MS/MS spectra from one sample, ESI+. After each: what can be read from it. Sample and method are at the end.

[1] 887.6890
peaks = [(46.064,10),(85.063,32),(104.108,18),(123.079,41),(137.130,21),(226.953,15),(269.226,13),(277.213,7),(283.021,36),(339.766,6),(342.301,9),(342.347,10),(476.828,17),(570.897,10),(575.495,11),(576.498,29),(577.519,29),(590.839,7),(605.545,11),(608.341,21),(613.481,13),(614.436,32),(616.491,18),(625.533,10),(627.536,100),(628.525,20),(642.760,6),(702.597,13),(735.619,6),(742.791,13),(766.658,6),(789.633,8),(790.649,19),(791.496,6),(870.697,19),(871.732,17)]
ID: Low-mass fragments fit 104.108 C5H14NO+, 46.064 C2H8N+. Often a marker: 104.108 (choline); isomers are possible. RT 18.6 min.

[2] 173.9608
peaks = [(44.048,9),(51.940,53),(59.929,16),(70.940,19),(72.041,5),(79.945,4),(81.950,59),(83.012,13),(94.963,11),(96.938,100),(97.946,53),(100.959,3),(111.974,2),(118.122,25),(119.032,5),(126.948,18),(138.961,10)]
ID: Reads as inorganic or metal-containing ion. Estimated probability 0.80. RT 18.4 min.

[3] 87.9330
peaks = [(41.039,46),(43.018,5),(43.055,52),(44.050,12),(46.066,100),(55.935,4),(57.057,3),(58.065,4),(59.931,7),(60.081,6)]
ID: Unknown. RT 18.5 min.

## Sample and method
Species: Homo sapiens
Mass spectrometer: 6545 Q-TOF LC/MS
Method: reversed-phase LC
Dose: 5 uL injection
Study: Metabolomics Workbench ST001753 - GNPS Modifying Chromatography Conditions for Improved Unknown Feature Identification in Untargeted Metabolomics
